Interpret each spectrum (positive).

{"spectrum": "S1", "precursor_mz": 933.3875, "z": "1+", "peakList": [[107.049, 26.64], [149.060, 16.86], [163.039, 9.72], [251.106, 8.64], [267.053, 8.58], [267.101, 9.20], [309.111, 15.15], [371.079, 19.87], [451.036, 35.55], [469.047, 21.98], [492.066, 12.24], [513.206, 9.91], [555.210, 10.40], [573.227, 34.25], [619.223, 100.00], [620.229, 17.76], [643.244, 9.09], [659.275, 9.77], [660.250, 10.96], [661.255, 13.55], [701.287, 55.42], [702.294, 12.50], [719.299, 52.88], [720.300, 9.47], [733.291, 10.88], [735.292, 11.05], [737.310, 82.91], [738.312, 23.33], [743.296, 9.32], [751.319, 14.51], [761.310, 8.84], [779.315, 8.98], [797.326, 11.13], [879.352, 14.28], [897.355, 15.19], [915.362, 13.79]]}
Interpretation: Small ions: 107.049 C7H7O+. No formula scored well. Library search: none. RT 6.0 min.

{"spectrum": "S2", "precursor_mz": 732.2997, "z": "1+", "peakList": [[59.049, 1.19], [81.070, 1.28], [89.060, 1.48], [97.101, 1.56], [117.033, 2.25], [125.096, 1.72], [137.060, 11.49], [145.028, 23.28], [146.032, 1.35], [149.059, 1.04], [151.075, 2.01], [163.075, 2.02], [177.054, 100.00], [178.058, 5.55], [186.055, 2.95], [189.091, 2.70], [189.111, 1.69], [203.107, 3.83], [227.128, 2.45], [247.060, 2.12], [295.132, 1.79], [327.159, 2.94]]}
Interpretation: [M+NH4]+ of C40H42O12; best candidate, uncertain: COc1cc(C=CC(=O)OCC(Cc2ccc(O)c(OC)c2)C(COC(=O)C=Cc2ccc(O)c(OC)c2)Cc2ccc(O)c(OC)c2)ccc1O. RT 5.8 min.
Candidates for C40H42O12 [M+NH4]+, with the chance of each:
- COc1cc(C=CC(=O)OCC(Cc2ccc(O)c(OC)c2)C(COC(=O)C=Cc2ccc(O)c(OC)c2)Cc2ccc(O)c(OC)c2)ccc1O: 0.64
- COc1ccc(C=CC(=O)OCC(Cc2ccc(O)c(OC)c2)C(COC(=O)C=Cc2ccc(O)c(OC)c2)Cc2ccc(O)c(OC)c2)cc1O: 0.07
- something else: 0.29

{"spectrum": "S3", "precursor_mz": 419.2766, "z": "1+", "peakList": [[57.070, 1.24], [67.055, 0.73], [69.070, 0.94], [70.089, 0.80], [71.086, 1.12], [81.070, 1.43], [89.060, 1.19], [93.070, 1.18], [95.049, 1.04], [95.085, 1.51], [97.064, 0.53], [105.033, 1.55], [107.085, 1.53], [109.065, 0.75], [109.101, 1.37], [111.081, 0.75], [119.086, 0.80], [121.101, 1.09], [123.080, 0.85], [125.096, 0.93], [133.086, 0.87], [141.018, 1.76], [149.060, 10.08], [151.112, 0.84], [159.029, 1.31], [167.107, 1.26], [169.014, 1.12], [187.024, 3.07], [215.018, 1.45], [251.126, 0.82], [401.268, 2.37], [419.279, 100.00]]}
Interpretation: Small ions: 141.018 C6H5O4+, 107.085 C8H11+, 95.085 C7H11+. No formula scored well. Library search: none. RT 6.0 min.

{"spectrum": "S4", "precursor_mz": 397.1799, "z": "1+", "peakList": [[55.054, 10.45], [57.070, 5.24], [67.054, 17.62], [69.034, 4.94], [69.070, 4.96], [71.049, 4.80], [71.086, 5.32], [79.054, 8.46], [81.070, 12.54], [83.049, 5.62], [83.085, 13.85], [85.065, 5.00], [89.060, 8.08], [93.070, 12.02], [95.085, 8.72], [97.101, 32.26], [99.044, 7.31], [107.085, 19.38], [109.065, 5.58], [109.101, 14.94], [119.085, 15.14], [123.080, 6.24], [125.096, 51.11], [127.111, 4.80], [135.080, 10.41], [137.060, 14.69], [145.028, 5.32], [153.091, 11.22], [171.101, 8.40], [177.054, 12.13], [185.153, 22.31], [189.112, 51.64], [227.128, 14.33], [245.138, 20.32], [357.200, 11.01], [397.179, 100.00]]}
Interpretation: Best ion formula, uncertain: C22H30NaO3S+. Another ion of the same compound would help confirm this. RT 5.8 min.

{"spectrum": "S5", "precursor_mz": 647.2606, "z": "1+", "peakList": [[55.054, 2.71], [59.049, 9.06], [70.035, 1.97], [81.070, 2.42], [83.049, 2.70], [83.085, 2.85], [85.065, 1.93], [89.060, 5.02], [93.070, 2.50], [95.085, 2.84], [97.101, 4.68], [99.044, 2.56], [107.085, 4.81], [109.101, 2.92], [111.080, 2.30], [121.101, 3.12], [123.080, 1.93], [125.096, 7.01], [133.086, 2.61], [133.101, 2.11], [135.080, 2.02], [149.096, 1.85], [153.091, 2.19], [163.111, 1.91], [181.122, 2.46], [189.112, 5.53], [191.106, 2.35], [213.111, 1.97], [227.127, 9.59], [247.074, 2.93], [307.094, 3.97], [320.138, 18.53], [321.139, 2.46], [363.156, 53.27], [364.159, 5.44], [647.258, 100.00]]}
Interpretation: Small ions: 125.096 C8H13O+, 89.060 C4H9O2+, 59.049 C3H7O+. No formula scored well. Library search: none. RT 5.7 min.

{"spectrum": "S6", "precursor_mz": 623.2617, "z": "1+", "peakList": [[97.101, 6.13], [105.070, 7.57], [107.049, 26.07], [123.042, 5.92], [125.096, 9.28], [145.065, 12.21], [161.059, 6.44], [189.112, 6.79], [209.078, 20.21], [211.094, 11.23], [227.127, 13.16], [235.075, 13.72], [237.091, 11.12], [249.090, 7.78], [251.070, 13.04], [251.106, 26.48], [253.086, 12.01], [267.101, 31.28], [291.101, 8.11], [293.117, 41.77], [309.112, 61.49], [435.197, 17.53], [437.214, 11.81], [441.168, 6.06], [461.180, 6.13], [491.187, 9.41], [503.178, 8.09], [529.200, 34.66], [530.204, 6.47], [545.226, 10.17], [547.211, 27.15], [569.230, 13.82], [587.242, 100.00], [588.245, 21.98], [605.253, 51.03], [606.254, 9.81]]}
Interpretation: Losses from the precursor: H2O to 605.253, 2 H2O to 587.242, 3 H2O to 569.230. Small ions: 125.096 C8H13O+, 107.049 C7H7O+, 105.070 C8H9+. No formula scored well. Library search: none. RT 5.7 min.

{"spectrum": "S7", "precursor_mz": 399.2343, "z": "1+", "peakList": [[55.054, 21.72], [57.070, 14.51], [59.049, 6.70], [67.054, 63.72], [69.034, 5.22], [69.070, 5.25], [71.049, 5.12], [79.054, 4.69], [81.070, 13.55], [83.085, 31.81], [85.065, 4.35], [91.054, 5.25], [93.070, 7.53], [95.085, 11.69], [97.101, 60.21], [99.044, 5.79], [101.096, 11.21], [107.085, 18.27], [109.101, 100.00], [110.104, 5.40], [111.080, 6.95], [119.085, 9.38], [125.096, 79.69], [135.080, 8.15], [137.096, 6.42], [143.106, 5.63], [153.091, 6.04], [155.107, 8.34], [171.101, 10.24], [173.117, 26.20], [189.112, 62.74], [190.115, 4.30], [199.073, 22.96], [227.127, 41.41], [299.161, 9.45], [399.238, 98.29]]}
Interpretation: Small ions: 125.096 C8H13O+, 109.101 C8H13+, 67.054 C5H7+. Formula candidates: C19H36NaO7+ (100% of fragment height). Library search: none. RT 5.1 min.

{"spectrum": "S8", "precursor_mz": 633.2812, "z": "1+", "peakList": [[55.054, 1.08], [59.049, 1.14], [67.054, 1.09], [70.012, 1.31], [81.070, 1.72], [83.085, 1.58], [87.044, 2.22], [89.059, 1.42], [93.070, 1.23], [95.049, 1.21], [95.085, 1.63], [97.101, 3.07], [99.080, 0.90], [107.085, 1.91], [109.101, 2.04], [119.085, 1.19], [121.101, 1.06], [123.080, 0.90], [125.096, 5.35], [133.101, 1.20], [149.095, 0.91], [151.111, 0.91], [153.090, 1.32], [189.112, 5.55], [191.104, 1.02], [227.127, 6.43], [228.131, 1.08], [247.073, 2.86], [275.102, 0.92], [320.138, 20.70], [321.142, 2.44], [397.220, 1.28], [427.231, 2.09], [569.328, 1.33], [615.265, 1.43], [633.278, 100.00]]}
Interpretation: Small ions: 125.096 C8H13O+, 97.101 C7H13+, 87.044 C4H7O2+. No formula scored well. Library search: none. RT 6.3 min.

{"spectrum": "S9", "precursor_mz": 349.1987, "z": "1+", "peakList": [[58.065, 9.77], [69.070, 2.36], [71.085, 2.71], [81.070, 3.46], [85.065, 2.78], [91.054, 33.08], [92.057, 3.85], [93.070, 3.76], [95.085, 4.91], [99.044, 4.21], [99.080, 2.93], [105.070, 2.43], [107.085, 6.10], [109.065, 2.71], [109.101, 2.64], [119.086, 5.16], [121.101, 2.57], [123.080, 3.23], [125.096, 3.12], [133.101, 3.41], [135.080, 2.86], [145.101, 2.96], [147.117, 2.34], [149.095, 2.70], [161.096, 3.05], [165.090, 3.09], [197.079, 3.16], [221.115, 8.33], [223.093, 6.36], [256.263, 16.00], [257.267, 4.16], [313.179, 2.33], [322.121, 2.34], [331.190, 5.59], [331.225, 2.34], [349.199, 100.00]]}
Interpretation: Likely formula C18H30O5 ([M+Na]+, ion C18H30NaO5+). RT 5.3 min.

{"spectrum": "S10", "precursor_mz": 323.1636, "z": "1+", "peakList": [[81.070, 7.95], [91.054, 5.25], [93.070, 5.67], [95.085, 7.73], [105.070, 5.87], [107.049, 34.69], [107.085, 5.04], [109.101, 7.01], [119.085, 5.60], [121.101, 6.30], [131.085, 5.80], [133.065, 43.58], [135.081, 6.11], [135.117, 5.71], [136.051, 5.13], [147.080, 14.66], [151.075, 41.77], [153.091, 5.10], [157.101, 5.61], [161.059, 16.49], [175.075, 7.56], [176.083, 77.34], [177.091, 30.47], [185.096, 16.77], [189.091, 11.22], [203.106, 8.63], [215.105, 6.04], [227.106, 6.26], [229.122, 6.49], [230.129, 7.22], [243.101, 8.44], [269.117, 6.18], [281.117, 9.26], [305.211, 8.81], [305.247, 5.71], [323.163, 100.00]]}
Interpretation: Losses from the precursor: C3H6 to 281.117. Best ion formula, uncertain: C21H23O3+. Another ion of the same compound would help confirm this. RT 6.0 min.

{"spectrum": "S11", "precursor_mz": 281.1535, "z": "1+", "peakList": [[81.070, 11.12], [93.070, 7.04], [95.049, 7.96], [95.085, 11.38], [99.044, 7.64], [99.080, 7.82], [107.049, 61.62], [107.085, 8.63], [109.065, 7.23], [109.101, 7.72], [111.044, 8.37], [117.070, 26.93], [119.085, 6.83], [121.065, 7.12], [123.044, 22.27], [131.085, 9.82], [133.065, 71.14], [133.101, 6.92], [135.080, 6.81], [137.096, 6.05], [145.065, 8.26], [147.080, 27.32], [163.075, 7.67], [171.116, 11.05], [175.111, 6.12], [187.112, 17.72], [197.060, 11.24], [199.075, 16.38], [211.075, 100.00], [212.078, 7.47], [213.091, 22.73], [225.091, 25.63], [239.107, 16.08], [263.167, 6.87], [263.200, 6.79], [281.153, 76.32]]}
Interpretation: Losses from the precursor: C3H6 to 239.107, C4H8 to 225.091, C5H8 to 213.091. Likely formula C19H20O2 ([M+H]+, ion C19H21O2+). RT 5.1 min.
Candidates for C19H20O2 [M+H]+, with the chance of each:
- Oc1ccc2cc1Oc1ccc(cc1)CCCC=CCC2: 0.46
- something else: 0.54

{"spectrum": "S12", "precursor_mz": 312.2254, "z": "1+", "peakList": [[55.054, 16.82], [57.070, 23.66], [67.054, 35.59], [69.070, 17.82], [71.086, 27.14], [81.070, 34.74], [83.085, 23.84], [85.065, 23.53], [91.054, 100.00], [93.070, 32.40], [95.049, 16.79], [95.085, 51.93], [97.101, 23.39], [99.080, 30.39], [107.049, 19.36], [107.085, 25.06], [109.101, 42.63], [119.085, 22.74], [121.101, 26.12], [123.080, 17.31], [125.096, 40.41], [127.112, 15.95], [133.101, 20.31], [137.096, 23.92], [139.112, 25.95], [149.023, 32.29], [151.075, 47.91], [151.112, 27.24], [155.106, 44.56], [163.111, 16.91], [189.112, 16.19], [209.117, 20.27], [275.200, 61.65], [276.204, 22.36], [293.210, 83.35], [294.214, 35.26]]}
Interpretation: Small ions: 109.101 C8H13+, 95.085 C7H11+, 91.054 C7H7+. Commonly read as 91.054 (benzyl or tropylium), though other structures fit. No formula scored well. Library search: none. RT 5.4 min.

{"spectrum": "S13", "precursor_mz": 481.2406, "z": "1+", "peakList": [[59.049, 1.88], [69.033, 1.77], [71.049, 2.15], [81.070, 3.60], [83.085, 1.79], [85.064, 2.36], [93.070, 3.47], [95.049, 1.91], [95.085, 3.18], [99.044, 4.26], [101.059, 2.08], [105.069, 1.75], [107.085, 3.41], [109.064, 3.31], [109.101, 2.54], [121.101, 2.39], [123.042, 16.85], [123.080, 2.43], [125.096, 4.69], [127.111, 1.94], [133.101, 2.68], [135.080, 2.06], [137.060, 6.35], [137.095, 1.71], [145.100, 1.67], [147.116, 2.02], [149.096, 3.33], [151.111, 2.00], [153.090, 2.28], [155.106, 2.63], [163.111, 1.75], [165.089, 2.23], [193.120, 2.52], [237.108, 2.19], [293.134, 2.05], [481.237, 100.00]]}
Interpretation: Small ions: 125.096 C8H13O+, 99.044 C5H7O2+, 81.070 C6H9+. No formula scored well. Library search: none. RT 5.2 min.

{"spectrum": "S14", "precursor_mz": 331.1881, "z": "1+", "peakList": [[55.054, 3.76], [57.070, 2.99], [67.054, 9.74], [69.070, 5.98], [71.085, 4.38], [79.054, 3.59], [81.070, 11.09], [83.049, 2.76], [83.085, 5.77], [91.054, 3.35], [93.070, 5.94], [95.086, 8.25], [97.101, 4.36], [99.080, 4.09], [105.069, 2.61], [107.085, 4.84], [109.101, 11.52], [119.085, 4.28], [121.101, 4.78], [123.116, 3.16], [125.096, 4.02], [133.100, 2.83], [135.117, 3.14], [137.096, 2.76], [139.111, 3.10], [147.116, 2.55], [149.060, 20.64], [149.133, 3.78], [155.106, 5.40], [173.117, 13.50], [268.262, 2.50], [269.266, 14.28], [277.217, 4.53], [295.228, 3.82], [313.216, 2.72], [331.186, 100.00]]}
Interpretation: Fragment formulas: 173.117 C9H17O3+, 149.060 C9H9O2+, 109.101 C8H13+, 95.086 C7H11+, 81.070 C6H9+, 67.054 C5H7+. Best ion formula, uncertain: C18H28NaO4+. RT 5.9 min.
Candidates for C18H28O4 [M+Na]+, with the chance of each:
- 5-O-Methylembelin, CCCCCCCCCCCC1=C(O)C(=O)C=C(OC)C1=O: 0.10
- something else: 0.90

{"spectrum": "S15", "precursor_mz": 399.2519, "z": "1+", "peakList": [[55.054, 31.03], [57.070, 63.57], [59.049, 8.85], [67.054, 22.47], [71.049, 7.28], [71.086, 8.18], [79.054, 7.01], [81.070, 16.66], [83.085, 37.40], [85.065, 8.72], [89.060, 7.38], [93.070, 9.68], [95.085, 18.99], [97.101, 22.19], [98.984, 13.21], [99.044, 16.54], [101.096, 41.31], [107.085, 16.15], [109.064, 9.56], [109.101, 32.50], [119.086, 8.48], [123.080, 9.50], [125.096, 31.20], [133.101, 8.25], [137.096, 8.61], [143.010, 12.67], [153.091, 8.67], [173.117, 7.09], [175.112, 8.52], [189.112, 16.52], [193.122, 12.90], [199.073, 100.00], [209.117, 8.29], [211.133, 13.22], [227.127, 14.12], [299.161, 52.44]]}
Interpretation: [M+H]+ of C18H39O7P; a weak lead is Tri(butoxyethyl)phosphate, CCCCOCCOP(=O)(OCCOCCCC)OCCOCCCC or something close to it. This scan alone may not settle the call. RT 5.5 min.
Candidates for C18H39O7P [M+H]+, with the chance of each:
- Tri(butoxyethyl)phosphate, CCCCOCCOP(=O)(OCCOCCCC)OCCOCCCC: 0.37
- something else: 0.63

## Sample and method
Source given for the study: built environment
Instrument: Q Exactive
Extract: 50% ethanol
Setting: teaching building
Method: C18 positive ESI Q Exactive Plus
Surface location: floor_addIfOfficeOrLab
Material: metal surface swab
Project: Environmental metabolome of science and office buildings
